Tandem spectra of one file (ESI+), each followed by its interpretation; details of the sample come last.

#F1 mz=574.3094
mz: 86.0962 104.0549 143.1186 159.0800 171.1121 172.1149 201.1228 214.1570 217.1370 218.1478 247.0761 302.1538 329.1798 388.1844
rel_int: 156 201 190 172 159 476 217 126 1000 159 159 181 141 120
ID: Low-mass fragments fit 143.1186 C7H15N2O+, 86.0962 C5H12N+. Formula: undetermined. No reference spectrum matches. Retention 115 s.

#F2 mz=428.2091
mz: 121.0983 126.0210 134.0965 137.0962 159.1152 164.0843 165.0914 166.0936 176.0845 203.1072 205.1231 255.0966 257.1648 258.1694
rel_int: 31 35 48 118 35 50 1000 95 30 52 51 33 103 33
label: - - [C9H12N+] [C9H13O+] - - [C10H13O2+] - - [C13H15O2+] [C13H17O2+] - - -
ID: Composition C21H34NO6S+; not identified further. A better scan would help confirm this. Retention 139 s.

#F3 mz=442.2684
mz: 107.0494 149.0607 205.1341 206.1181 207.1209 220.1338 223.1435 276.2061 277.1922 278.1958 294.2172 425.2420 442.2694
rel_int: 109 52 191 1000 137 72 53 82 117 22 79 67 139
label: [C7H7O+] [C9H9O2+] [C12H17N2O+] [C12H16NO2+] - [C13H18NO2+] [C12H19N2O2+] [C16H26N3O+] [C16H25N2O2+] - [C16H28N3O2+] [C25H33N2O4+ (loss of NH3)] [C25H36N3O4+ (precursor)]
ID: Ion C25H36N3O4+, likely [M+H]+ of C25H35N3O4; structure open. Class: Phenols. Retention 117 s.
Chance of each structure for C25H35N3O4 [M+H]+: NCCCCN(CCCNC(=O)CCc1ccc(O)cc1)C(=O)CCc1ccc(O)cc1 (in silico) (11%) | O=C(CCc1ccc(O)cc1)NCCCCNCCCNC(=O)CCc1ccc(O)cc1 (in silico) (5%) | something else (84%)

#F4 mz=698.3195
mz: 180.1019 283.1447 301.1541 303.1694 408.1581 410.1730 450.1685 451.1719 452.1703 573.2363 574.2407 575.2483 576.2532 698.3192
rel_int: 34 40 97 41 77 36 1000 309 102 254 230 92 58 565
label: - - - - - - - - - [C28H37N4O7S+] - - - [C35H48N5O8S+ (precursor)]
ID: Ion C35H48N5O8S+, likely [M+H]+ of C35H47N5O8S; structure open. Retention 131 s.
Chance of each structure for C35H47N5O8S [M+H]+: C=CC1=C(C)C(Cc2[nH]c(Cc3[nH]c(CC4NC(=O)C(CC)=C4C)c(C)c3CCC(=O)O)c(CCC(=O)NCCS(=O)(=O)O)c2C)NC1=O (in silico) (15%) | something else (85%)

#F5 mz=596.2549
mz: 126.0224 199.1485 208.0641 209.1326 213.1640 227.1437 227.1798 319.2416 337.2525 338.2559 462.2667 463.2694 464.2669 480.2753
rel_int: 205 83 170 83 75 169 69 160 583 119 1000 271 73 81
label: [C2H8NO3S+] [C15H19+] [C7H14NO4S+] [C16H17+] [C16H21+] [C16H19O+] [C17H23+] [C24H31+] [C24H33O+] - - - - -
ID: Tentatively 3-Sulfocholyltaurine, CC(CCC(=O)NCCS(=O)(=O)O)C1CCC2C3C(O)CC4CC(OS(=O)(=O)O)CCC4(C)C3CC(O)C12C or a related isomer (C26H45NO10S2, [M+H]+). Class: Steroids and steroid derivatives. Retention 126 s.
Chance of each structure for C26H45NO10S2 [M+H]+: 3-Sulfocholyltaurine, CC(CCC(=O)NCCS(=O)(=O)O)C1CCC2C3C(O)CC4CC(OS(=O)(=O)O)CCC4(C)C3CC(O)C12C (40%) | CC(CCC(=O)NCCS(=O)(=O)O)C1CCC2C3C(OS(=O)(=O)O)CC4CC(O)CCC4(C)C3CC(O)C12C (13%) | CC(CCC(=O)NCCS(=O)(=O)O)C1CCC2C3C(OS(=O)(=O)O)C(O)C4CC(O)CCC4(C)C3CCC12C (6%) | something else (41%)

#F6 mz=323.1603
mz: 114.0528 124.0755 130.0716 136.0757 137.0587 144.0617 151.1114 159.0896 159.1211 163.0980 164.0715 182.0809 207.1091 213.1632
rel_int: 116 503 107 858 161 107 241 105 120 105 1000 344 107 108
label: - [C7H10NO+] - [C8H10NO+] - - [C10H15O+] - - - [C9H10NO2+] [C9H12NO3+] - -
ID: Best ion formula, uncertain: C16H23N2O5+. Retention 120 s.

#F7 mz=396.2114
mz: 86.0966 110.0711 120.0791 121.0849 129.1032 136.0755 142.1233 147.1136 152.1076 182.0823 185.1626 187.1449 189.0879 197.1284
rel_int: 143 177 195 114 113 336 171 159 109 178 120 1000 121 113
label: [C5H12N+] [C5H8N3+] - - [C6H13N2O+] [C8H10NO+] [C8H16NO+] [C6H15N2O2+] [C9H14NO+] [C9H12NO3+] - [C9H19N2O2+] [C7H13N2O4+] [C10H17N2O2+]
ID: Best ion formula, uncertain: C19H30N3O6+. Retention 110 s.
Chance of each structure for C19H29N3O6 [M+H]+: Thr-Leu-Tyr, CC(C)CC(NC(=O)C(N)C(C)O)C(=O)NC(Cc1ccc(O)cc1)C(=O)O (23%) | Leu-Thr-Tyr, CC(C)CC(N)C(=O)NC(C(=O)NC(Cc1ccc(O)cc1)C(=O)O)C(C)O (5%) | Thr-Ile-Tyr, CCC(C)C(NC(=O)C(N)C(C)O)C(=O)NC(Cc1ccc(O)cc1)C(=O)O (4%) | Ile-Thr-Tyr, CCC(C)C(N)C(=O)NC(C(=O)NC(Cc1ccc(O)cc1)C(=O)O)C(C)O (4%) | something else (64%)

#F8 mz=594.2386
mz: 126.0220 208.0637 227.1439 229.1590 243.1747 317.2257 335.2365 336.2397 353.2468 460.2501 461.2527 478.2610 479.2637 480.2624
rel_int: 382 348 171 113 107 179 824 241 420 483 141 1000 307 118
label: [C2H8NO3S+] [C7H14NO4S+] [C16H19O+] [C16H21O+] [C17H23O+] [C24H29+] [C24H31O+] - [C24H33O2+] [C23H40O7S+•] - - - -
ID: Ion C26H44NO10S2+, likely [M+H]+ of C26H43NO10S2; structure open. Retention 123 s.
Chance of each structure for C26H43NO10S2 [M+H]+: CC(CCC(=O)NCCS(=O)(=O)O)C1CCC2C3C(=O)CC4CC(OS(=O)(=O)O)CCC4(C)C3CC(O)C12C (in silico) (4%) | CC(CCC(=O)NCCS(=O)(=O)O)C1CCC2C3C(OS(=O)(=O)O)CC4CC(=O)CCC4(C)C3CC(O)C12C (in silico) (3%) | CC(CCC(=O)NCCS(=O)(=O)O)C1CCC2C3C(O)CC4CC(=O)CCC4(C)C3CC(OS(=O)(=O)O)C12C (in silico) (3%) | something else (90%)

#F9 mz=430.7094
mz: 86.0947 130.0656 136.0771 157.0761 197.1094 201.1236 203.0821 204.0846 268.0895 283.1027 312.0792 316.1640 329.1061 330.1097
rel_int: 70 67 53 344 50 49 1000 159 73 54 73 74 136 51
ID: Low-mass fragments fit 157.0761 C10H9N2+, 130.0656 C9H8N+. Formula: undetermined. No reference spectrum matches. Retention 118 s.

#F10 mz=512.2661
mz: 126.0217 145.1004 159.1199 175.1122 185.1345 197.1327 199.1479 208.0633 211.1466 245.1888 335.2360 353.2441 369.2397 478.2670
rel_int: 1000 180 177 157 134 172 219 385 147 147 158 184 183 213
label: [C2H8NO3S+] [C11H13+] [C9H19S+] [C12H15O+] - [C15H17+] [C15H19+] [C7H14NO4S+] - [C17H25O+] [C24H31O+] - - -
ID: Ion C26H42NO7S+, likely [M+H]+ of C26H41NO7S; structure open. Retention 134 s.

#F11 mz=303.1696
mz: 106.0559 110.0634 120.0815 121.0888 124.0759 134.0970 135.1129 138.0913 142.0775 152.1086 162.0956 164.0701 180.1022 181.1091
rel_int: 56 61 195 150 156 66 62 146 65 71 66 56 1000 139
label: - - [C8H10N+] [C8H11N+•] [C7H10NO+] [C9H12N+] [C5H15N2O2+] [C8H12NO+] - - - [C9H10NO2+] [C10H14NO2+] [C10H15NO2+•]
ID: Best ion formula, uncertain: C17H23N2O3+. Retention 123 s.

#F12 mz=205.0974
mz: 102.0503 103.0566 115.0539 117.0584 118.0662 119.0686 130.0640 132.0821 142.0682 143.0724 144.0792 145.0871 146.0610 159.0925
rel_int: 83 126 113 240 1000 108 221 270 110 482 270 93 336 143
label: - - [C9H7+ (loss of C2H6N2O2)] [C8H7N+•] [C8H8N+ (loss of C3H5NO2)] - - - - [C10H9N+•] - - [C9H8NO+ (loss of C2H5NO)] [C10H11N2+ (loss of CH2O2)]
ID: Ion C11H13N2O2+, likely [M+H]+ of C11H12N2O2; structure open. A better scan would help confirm this. Retention 68 s.
Chance of each structure for C11H12N2O2 [M+H]+: Tryptophan, NC(Cc1c[nH]c2ccccc12)C(=O)O (30%) | something else (70%)

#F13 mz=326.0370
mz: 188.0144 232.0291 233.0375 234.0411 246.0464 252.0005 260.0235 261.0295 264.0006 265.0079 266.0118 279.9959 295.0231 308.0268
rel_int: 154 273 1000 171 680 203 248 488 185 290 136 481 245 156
label: - [C9H6N5OS+ (loss of C2H6O2S)] - - [C10H8N5OS+ (loss of CH4O2S)] [C8H6N5OS2+ (loss of C3H6O2)] [C10H6N5O2S+ (loss of CH6OS)] - [C9H6N5OS2+ (piece *c1sc2nc3nc(N)[nH]c(=O)c3nc2c1SC)] [C9H7N5OS2+•] - [C9H6N5O2S2+ (loss of C2H6O)] - [C11H10N5O2S2+ (loss of H2O)]
ID: Likely Urothion, CSc1c(C(O)CO)sc2nc3nc(N)[nH]c(=O)c3nc12 (C11H11N5O3S2, [M+H]+). Class: Pteridines and derivatives. Retention 99 s.
Chance of each structure for C11H11N5O3S2 [M+H]+: Urothion, CSc1c(C(O)CO)sc2nc3nc(N)[nH]c(=O)c3nc12 (75%) | something else (25%)

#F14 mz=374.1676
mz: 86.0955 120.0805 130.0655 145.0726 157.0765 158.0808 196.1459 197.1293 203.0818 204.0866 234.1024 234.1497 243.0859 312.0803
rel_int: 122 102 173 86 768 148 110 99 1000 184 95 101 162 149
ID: Low-mass fragments fit 130.0655 C9H8N+, 120.0805 C8H10N+, 86.0955 C5H12N+. Formula: undetermined. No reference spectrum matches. Retention 115 s.

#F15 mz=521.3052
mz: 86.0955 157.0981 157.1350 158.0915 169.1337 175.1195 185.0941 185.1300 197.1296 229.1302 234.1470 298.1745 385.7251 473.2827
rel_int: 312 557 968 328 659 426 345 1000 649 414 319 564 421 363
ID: Low-mass fragments fit 86.0955 C5H12N+. Formula: undetermined. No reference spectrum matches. Retention 115 s.

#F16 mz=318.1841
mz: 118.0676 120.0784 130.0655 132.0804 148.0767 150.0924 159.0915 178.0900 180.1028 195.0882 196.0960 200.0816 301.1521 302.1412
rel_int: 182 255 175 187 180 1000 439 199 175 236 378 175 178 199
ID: Low-mass fragments fit 150.0924 C9H12NO+, 132.0804 C9H10N+, 130.0655 C9H8N+. Tentative formulas, best first: C14H28N3O3S+, score 0.19. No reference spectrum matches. Retention 122 s.

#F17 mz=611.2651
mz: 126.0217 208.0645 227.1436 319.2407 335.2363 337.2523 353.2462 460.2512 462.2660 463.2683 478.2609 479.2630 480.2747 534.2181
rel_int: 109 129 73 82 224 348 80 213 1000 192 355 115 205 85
label: [C2H8NO3S+] [C7H14NO4S+] [C16H19O+] - - - - [C23H40O7S+•] - - - - - [C24H40NO8S2+ (loss of C2H7NO2)]
ID: Ion C26H47N2O10S2+, likely [M+NH4]+ of C26H43NO10S2; structure open. A better scan would help confirm this. Retention 124 s.

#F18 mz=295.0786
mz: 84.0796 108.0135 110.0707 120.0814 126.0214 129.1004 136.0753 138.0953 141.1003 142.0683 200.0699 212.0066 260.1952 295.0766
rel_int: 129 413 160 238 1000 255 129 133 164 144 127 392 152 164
label: - - - [C8H10N+] - - [C8H10NO+] - - [C7H12NS+] - [C8H8N2OS2+•] - [C10H19N2O4S2+ (precursor)]
ID: Ion C10H19N2O4S2+, likely [M+H]+ of C10H18N2O4S2; structure open. A better scan would help confirm this. Retention 113 s.
Chance of each structure for C10H18N2O4S2 [M+H]+: CCC(C)C1=NC(C(=O)NCCS(=O)(=O)O)CS1 (34%) | something else (66%)

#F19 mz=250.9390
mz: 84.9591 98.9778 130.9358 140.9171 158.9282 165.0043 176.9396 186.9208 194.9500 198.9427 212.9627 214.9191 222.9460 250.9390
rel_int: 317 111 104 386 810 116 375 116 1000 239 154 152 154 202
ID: Reads as inorganic or metal-containing ion. Retention 22 s.

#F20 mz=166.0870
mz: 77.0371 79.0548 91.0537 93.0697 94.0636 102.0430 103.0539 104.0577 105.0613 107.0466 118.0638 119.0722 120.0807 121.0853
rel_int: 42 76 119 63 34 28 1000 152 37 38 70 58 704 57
label: - [C6H7+ (loss of C3H5NO2)] [C7H7+ (loss of C2H5NO2)] [C7H9+ (loss of C2H3NO2)] - - [C8H7+ (loss of CH5NO2)] - - - - - [C8H10N+ (loss of CH2O2)] -
ID: Tentatively Phenylalanine, NC(Cc1ccccc1)C(=O)O (C9H11NO2, [M+H]+). Retention 34 s.
Chance of each structure for C9H11NO2 [M+H]+: Phenylalanine, NC(Cc1ccccc1)C(=O)O (66%) | something else (34%)

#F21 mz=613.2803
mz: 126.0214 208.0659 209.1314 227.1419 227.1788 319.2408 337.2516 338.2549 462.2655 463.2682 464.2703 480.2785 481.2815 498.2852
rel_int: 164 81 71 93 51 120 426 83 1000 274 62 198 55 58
label: - - - [C16H19O+] [C17H23+] - - - - - - - - -
ID: Tentatively 3-Sulfocholyltaurine, CC(CCC(=O)NCCS(=O)(=O)O)C1CCC2C3C(O)CC4CC(OS(=O)(=O)O)CCC4(C)C3CC(O)C12C or a related isomer (C26H45NO10S2, [M+NH4]+). Class: Steroids and steroid derivatives. Retention 132 s.
Chance of each structure for C26H45NO10S2 [M+NH4]+: 3-Sulfocholyltaurine, CC(CCC(=O)NCCS(=O)(=O)O)C1CCC2C3C(O)CC4CC(OS(=O)(=O)O)CCC4(C)C3CC(O)C12C (28%) | CC(CCC(=O)NCCS(=O)(=O)O)C1CCC2C3C(OS(=O)(=O)O)CC4CC(O)CCC4(C)C3CC(O)C12C (14%) | CC(CCC(=O)NCCS(=O)(=O)O)C1CCC2C3C(O)CC4CC(O)CCC4(C)C3CC(OS(=O)(=O)O)C12C (in silico) (3%) | something else (55%)

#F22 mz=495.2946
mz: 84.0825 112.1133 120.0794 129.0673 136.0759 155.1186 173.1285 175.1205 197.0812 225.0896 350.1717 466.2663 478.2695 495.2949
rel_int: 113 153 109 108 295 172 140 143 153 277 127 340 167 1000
label: - [C7H14N+] - - [C8H10NO+] [C8H15N2O+] [C8H17N2O2+] - - [C13H11N3O+•] - - [C28H36N3O4+ (loss of NH3)] [C28H39N4O4+ (precursor)]
ID: Ion C28H39N4O4+, likely [M+H]+ of C28H38N4O4; structure open. Class: Macrolactams. A better scan would help confirm this. Retention 114 s.
Chance of each structure for C28H38N4O4 [M+H]+: O=C1CC2NCCCNCCCCN(CCCN1)C(=O)CCc1ccc(O)c(c1)Oc1ccc2cc1 (in silico) (16%) | something else (84%)

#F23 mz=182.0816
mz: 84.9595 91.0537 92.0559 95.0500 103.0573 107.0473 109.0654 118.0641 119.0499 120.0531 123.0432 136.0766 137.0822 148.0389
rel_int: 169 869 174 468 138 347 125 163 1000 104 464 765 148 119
label: - [C7H7+ benzyl/tropylium] - [C6H7O+ (piece *c1ccc(O)cc1)] - - [C7H9O+ (piece *Cc1ccc(O)cc1)] - [C8H7O+ (loss of CH5NO2)] - [C7H7O2+ (loss of C2H5NO)] [C8H10NO+ tyrosine immonium] - [C8H6NO2+ (loss of CH6O)]
ID: Likely Tyrosine, NC(Cc1ccc(O)cc1)C(=O)O (C9H11NO3, [M+H]+). Class: Carboxylic acids and derivatives. Retention 24 s.
Chance of each structure for C9H11NO3 [M+H]+: Tyrosine, NC(Cc1ccc(O)cc1)C(=O)O (84%) | something else (16%)

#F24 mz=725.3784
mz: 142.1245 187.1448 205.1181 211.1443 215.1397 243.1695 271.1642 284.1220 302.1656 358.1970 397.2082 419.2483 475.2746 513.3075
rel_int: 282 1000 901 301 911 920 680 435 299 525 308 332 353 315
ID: Formula: undetermined. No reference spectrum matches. Retention 113 s.

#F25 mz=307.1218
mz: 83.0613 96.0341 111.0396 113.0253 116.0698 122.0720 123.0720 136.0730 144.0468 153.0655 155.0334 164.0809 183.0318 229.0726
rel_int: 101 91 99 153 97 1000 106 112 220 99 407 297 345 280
label: [C4H7N2+] - - - - [C6H8N3+] - - - [C7H9N2O2+] - - - [C11H9N4O2+ (loss of C3H10S)]
ID: Best ion formula, uncertain: C14H19N4O2S+. Retention 36 s.
Chance of each structure for C14H19N4O2S [M]+: CC(=O)OCCc1sc[n+](Cc2cnc(C)nc2N)c1C (30%) | CC(=O)Nc1ccc(C[n+]2csc(CCO)c2C)c(N)n1 (4%) | something else (66%)

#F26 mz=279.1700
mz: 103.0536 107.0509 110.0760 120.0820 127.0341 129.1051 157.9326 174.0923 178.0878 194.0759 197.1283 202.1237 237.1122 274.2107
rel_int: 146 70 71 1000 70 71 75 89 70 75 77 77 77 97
label: [C8H7+] - - [C8H10N+] - - - [C11H12NO+] [C10H12NO2+] - [C10H17N2O2+ (loss of C5H6O)] [C13H16NO+ (loss of C2H7NO2)] - -
ID: Ion C15H23N2O3+, likely [M+H]+ of C15H22N2O3; structure open. Class: Carboxylic acids and derivatives. Retention 117 s.

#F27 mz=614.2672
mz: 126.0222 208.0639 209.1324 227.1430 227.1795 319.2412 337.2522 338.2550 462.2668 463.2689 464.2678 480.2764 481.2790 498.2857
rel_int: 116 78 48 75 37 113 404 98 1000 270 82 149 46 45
label: [C2H8NO3S+] [C7H14NO4S+] [C16H17+] [C16H19O+] - [C24H31+] [C24H33O+] - - - - - - -
ID: Best ion formula, uncertain: C26H48NO11S2+. This ion alone may not settle the call. Retention 125 s.

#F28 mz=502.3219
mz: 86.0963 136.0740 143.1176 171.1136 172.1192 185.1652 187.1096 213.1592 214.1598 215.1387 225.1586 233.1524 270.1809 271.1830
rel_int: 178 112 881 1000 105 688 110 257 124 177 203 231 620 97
label: [C5H12N+] - [C7H15N2O+] [C8H15N2O2+] - [C10H21N2O+] [C11H13N3+•] [C11H21N2O2+] - [C10H19N2O3+] - - [C13H24N3O3+] -
ID: Ion C23H44N5O7+, likely [M+H]+ of C23H43N5O7; structure open. Retention 116 s.

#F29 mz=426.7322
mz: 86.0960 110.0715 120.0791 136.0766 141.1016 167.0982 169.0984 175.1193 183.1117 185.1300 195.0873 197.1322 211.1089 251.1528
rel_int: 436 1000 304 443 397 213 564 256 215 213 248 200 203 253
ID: Low-mass fragments fit 136.0766 C8H10NO+, 86.0960 C5H12N+. Formula: undetermined. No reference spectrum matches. Retention 112 s.

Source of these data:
Species: Mus musculus
MS platform: impact
Material: feces
Genotype: ApoE knockout
Title: ApoE-Knockout Mice Hypoxia Antibiotics
MassIVE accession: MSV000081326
